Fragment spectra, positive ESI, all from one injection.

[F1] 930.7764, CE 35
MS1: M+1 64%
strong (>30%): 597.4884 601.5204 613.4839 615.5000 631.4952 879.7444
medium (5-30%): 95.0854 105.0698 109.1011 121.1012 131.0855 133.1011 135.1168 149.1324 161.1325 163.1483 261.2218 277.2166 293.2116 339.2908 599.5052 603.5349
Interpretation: Ion formula probably C57H104NO8+. It comes off at 10.1 min.
Assigned peaks: 631.4952 C39H67O6+; 615.5000 C39H67O5+; 613.4839 C39H65O5+; 603.5349 C39H71O4+; 601.5204 C39H69O4+; 599.5052 C39H67O4+; 597.4884 C39H65O4+; 339.2908 C21H39O3+; 293.2116 C18H29O3+; 277.2166 C18H29O2+; 261.2218 C18H29O+; 163.1483 C12H19+; 161.1325 C12H17+; 149.1324 C11H17+; 135.1168 C10H15+; 131.0855 C10H11+; 121.1012 C9H13+; 109.1011 C8H13+; 105.0698 C8H9+; 95.0854 C7H11+

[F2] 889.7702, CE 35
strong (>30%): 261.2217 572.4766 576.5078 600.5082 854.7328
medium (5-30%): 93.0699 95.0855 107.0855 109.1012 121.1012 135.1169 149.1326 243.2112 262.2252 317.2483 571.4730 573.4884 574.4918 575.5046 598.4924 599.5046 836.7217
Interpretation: Ion formula probably C55H102NO7+. It comes off at 10.1 min.

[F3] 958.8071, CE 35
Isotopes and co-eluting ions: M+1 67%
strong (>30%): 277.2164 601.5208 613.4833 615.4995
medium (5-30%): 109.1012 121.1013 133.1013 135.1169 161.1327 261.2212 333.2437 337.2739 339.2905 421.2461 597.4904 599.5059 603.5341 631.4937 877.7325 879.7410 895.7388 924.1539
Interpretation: C59H108NO8+; most likely C59H104O8 as [M+NH4]+. No structure assigned. It comes off at 10.1 min.
Assigned peaks: 895.7388 C57H99O7+ (C2H9NO lost); 879.7410 C57H99O6+ (C2H9NO2 lost); 631.4937 C39H67O6+; 615.4995 C39H67O5+; 613.4833 C39H65O5+; 603.5341 C39H71O4+; 601.5208 C39H69O4+; 599.5059 C39H67O4+; 339.2905 C21H39O3+; 337.2739 C21H37O3+; 333.2437 C21H33O3+; 277.2164 C18H29O2+; 261.2212 C18H29O+; 161.1327 C12H17+; 135.1169 C10H15+; 121.1013 C9H13+; 109.1012 C8H13+

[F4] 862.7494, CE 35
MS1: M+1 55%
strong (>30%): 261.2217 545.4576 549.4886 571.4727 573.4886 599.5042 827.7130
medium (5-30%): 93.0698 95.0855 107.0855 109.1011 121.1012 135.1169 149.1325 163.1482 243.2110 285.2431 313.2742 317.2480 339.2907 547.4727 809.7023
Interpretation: C53H100NO7+; most likely C53H96O7 as [M+NH4]+. No structure assigned. Likely class: Glycerolipids. It comes off at 10.1 min.
Assigned peaks: 827.7130 C53H95O6+ (H2O + NH3 lost); 809.7023 C53H93O5+ (2 H2O + NH3 lost); 573.4886 C37H65O4+; 549.4886 C35H65O4+; 547.4727 C35H63O4+; 545.4576 C35H61O4+; 339.2907 C21H39O3+; 317.2480 C21H33O2+; 313.2742 C19H37O3+; 285.2431 C17H33O3+; 261.2217 C18H29O+; 243.2110 C18H27+; 163.1482 C12H19+; 149.1325 C11H17+; 135.1169 C10H15+; 121.1012 C9H13+; 109.1011 C8H13+; 107.0855 C8H11+; 95.0855 C7H11+; 93.0698 C7H9+

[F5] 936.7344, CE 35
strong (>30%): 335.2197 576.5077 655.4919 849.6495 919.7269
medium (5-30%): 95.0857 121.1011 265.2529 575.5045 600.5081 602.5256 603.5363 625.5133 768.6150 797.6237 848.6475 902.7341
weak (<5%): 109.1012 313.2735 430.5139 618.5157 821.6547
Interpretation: Ion formula probably C57H100NaO8+. It comes off at 10.1 min.

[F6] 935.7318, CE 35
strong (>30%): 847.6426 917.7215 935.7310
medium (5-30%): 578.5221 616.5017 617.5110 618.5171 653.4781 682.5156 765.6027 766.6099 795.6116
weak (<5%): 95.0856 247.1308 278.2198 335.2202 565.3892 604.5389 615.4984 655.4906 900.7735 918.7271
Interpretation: Ion formula probably C57H100NaO8+. The spectrum may be mixed. It comes off at 10.1 min.
Assigned peaks: 935.7310 C57H100NaO8+ (precursor); 917.7215 C57H98NaO7+ (H2O lost); 847.6426 C52H88NaO7+ (C5H12O lost); 655.4906 C39H68NaO6+; 653.4781 C41H65O6+; 617.5110 C37H70NaO5+; 335.2202 C18H32NaO4+; 247.1308 C13H20NaO3+; 95.0856 C7H11+

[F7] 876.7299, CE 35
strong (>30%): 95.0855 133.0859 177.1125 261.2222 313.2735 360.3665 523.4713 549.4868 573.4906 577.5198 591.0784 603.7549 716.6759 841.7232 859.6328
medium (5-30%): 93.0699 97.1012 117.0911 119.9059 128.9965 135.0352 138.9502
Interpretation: Ion formula probably C53H98NO8+. The call may need more than this one scan. It comes off at 10.1 min.
Assigned peaks: 716.6759 C43H90NO6+ (C10H8O2 lost); 577.5198 C37H69O4+; 549.4868 C35H65O4+; 523.4713 C33H63O4+; 313.2735 C19H37O3+; 261.2222 C18H29O+; 117.0911 C6H13O2+; 97.1012 C7H13+; 95.0855 C7H11+; 93.0699 C7H9+

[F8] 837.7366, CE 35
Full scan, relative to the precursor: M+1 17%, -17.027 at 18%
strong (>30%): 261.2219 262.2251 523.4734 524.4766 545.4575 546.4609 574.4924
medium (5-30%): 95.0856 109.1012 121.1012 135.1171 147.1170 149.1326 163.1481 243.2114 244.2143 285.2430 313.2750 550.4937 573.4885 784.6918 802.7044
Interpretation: Ion formula probably C55H97O5+. This scan alone may not settle the call. It comes off at 10.1 min.

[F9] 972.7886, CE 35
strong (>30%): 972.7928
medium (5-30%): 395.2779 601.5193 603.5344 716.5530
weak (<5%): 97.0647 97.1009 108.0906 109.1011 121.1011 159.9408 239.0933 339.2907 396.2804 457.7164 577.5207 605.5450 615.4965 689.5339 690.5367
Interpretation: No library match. No formula scored well. By mass alone: 121.1011 C9H13+, 109.1011 C8H13+, 97.1009 C7H13+, 97.0647 C6H9O+. The spectrum may be mixed. It comes off at 10.1 min.

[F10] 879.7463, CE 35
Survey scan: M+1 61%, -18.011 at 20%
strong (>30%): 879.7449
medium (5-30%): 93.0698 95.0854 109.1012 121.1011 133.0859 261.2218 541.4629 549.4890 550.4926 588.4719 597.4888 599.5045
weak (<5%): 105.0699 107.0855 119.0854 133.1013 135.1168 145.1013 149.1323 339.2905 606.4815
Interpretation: Ion formula probably C57H99O6+. It comes off at 10.1 min.
Assigned peaks: 879.7449 C57H99O6+ (precursor); 599.5045 C39H67O4+; 597.4888 C39H65O4+; 549.4890 C35H65O4+; 541.4629 C36H61O3+; 339.2905 C21H39O3+; 261.2218 C18H29O+; 149.1323 C11H17+; 145.1013 C11H13+; 135.1168 C10H15+; 121.1011 C9H13+; 119.0854 C9H11+; 109.1012 C8H13+; 107.0855 C8H11+; 105.0699 C8H9+; 95.0854 C7H11+; 93.0698 C7H9+

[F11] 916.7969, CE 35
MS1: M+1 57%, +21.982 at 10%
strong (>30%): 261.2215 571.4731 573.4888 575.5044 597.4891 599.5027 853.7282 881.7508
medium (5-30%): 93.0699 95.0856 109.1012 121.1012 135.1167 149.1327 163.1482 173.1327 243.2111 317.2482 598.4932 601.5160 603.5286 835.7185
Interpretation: C57H106NO7+; most likely C57H102O7 as [M+NH4]+. No structure assigned. Likely class: Glycerolipids. It comes off at 10.1 min.
Assigned peaks: 853.7282 C55H97O6+ (C2H9NO lost); 835.7185 C55H95O5+ (C2H11NO2 lost); 599.5027 C39H67O4+; 575.5044 C37H67O4+; 573.4888 C37H65O4+; 571.4731 C37H63O4+; 317.2482 C21H33O2+; 261.2215 C18H29O+; 243.2111 C18H27+; 173.1327 C13H17+; 163.1482 C12H19+; 149.1327 C11H17+; 135.1167 C10H15+; 121.1012 C9H13+; 109.1012 C8H13+; 95.0856 C7H11+; 93.0699 C7H9+

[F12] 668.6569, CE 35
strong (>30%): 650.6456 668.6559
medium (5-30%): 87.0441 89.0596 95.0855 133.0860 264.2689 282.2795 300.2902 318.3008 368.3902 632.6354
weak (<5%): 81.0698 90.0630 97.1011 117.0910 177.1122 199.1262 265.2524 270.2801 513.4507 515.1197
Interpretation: A weak lead: Cer 42:0;O3, C42H85NO4, [M+H]+. The spectrum may be mixed. It comes off at 10.1 min.
Assigned peaks: 668.6559 C42H86NO4+ (precursor); 650.6456 C42H84NO3+ (H2O lost); 632.6354 C42H82NO2+ (2 H2O lost); 368.3902 C24H50NO+; 318.3008 C18H40NO3+; 300.2902 C18H38NO2+; 282.2795 C18H36NO+; 270.2801 C17H36NO+; 264.2689 C18H34N+; 95.0855 C7H11+; 87.0441 C4H7O2+

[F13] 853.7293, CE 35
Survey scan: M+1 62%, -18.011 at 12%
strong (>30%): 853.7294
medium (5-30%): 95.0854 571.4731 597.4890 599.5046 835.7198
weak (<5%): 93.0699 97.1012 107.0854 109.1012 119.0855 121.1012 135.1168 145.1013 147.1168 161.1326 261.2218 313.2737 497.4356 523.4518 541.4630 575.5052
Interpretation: C55H97O6+; most likely C55H96O6 as [M+H]+. No structure assigned. Likely class: Glycerolipids. It comes off at 10.2 min.
Assigned peaks: 853.7294 C55H97O6+ (precursor); 835.7198 C55H95O5+ (H2O lost); 599.5046 C39H67O4+; 597.4890 C39H65O4+; 575.5052 C37H67O4+; 571.4731 C37H63O4+; 541.4630 C36H61O3+; 523.4518 C36H59O2+; 497.4356 C34H57O2+; 313.2737 C19H37O3+; 261.2218 C18H29O+; 161.1326 C12H17+; 147.1168 C11H15+; 145.1013 C11H13+; 135.1168 C10H15+; 121.1012 C9H13+; 119.0855 C9H11+; 109.1012 C8H13+; 107.0854 C8H11+; 97.1012 C7H13+; 95.0854 C7H11+; 93.0699 C7H9+

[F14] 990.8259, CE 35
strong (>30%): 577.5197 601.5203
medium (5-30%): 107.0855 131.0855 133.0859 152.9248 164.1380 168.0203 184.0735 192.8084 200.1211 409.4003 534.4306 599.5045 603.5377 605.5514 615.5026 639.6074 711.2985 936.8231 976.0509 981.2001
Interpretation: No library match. No formula scored well. By mass alone: 131.0855 C10H11+, 107.0855 C8H11+. It comes off at 10.2 min.

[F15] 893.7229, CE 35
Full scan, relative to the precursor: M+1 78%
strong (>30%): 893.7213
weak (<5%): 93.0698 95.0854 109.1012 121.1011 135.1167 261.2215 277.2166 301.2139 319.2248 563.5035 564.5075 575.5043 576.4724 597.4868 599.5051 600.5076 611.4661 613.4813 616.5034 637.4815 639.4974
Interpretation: Ion formula probably C55H98NaO7+. It comes off at 10.2 min.
Assigned peaks: 893.7213 C55H98NaO7+ (precursor); 637.4815 C39H66NaO5+; 599.5051 C39H67O4+; 575.5043 C37H67O4+; 563.5035 C36H67O4+; 319.2248 C18H32NaO3+; 301.2139 C18H30NaO2+; 277.2166 C18H29O2+; 261.2215 C18H29O+; 135.1167 C10H15+; 121.1011 C9H13+; 109.1012 C8H13+; 95.0854 C7H11+; 93.0698 C7H9+

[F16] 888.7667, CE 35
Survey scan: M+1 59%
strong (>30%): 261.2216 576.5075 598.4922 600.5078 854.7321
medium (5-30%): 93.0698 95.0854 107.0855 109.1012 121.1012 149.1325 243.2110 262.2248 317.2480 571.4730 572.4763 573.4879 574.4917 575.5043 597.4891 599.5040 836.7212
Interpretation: The ion is C55H102NO7+. It comes off at 10.2 min.

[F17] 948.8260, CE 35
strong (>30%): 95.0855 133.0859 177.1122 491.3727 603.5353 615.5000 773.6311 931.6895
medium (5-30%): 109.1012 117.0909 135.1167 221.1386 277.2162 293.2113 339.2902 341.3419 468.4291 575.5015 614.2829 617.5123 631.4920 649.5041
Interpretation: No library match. No formula scored well. By mass alone: 135.1167 C10H15+, 117.0909 C6H13O2+, 109.1012 C8H13+, 95.0855 C7H11+. The spectrum may be mixed. It comes off at 10.2 min.

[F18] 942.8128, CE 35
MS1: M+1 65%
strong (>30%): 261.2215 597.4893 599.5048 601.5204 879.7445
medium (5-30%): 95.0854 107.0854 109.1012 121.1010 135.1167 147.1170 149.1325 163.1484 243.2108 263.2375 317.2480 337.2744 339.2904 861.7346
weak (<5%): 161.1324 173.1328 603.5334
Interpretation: C59H108NO7+; most likely C59H104O7 as [M+NH4]+. No structure assigned. It comes off at 10.2 min.
Assigned peaks: 879.7445 C57H99O6+ (C2H9NO lost); 861.7346 C57H97O5+ (C2H11NO2 lost); 603.5334 C39H71O4+; 601.5204 C39H69O4+; 599.5048 C39H67O4+; 597.4893 C39H65O4+; 339.2904 C21H39O3+; 337.2744 C21H37O3+; 317.2480 C21H33O2+; 263.2375 C18H31O+; 261.2215 C18H29O+; 243.2108 C18H27+; 173.1328 C13H17+; 163.1484 C12H19+; 161.1324 C12H17+; 149.1325 C11H17+; 147.1170 C11H15+; 135.1167 C10H15+; 121.1010 C9H13+; 109.1012 C8H13+; 107.0854 C8H11+; 95.0854 C7H11+

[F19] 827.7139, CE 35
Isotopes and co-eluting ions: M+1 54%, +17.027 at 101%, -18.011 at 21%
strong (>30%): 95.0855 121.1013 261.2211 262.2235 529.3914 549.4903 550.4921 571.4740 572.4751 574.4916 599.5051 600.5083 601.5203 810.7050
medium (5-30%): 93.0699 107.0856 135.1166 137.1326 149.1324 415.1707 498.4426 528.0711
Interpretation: Ion formula probably C53H95O6+. It comes off at 10.2 min.

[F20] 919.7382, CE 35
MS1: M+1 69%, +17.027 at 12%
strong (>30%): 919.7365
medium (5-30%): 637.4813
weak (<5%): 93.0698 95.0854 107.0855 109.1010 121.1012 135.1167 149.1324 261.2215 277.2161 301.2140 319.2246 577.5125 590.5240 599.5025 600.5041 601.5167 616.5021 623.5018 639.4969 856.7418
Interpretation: Ion formula probably C57H100NaO7+. It comes off at 10.2 min.
Assigned peaks: 919.7365 C57H100NaO7+ (precursor); 601.5167 C37H70NaO4+; 319.2246 C18H32NaO3+; 301.2140 C18H30NaO2+; 277.2161 C18H29O2+; 261.2215 C18H29O+; 149.1324 C11H17+; 135.1167 C10H15+; 121.1012 C9H13+; 109.1010 C8H13+; 107.0855 C8H11+; 95.0854 C7H11+; 93.0698 C7H9+

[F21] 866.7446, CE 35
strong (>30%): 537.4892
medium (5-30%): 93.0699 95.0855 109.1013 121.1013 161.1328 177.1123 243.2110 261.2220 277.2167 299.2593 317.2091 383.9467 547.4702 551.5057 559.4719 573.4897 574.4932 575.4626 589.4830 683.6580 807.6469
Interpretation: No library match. No formula scored well. By mass alone: 161.1328 C12H17+, 121.1013 C9H13+, 109.1013 C8H13+, 95.0855 C7H11+, 93.0699 C7H9+. The spectrum may be mixed. It comes off at 10.2 min.

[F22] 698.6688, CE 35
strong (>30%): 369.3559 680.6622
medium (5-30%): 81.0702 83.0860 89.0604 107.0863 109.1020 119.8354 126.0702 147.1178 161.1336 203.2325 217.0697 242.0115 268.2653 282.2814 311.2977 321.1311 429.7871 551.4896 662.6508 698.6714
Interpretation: Ion formula probably C43H88NO5+. This scan alone may not settle the call. The spectrum may be mixed. It comes off at 10.2 min.

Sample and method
Source: Homo sapiens
Instrument: Obitrap ID-X Tribrid
This injection: clinical group: deceased body donor; decomposition stage: Fresh; method: reversed-phase C18, positive ESI, lipidomics; time: 2-10 days (fresh, pre-placement); material: tibial bone
Data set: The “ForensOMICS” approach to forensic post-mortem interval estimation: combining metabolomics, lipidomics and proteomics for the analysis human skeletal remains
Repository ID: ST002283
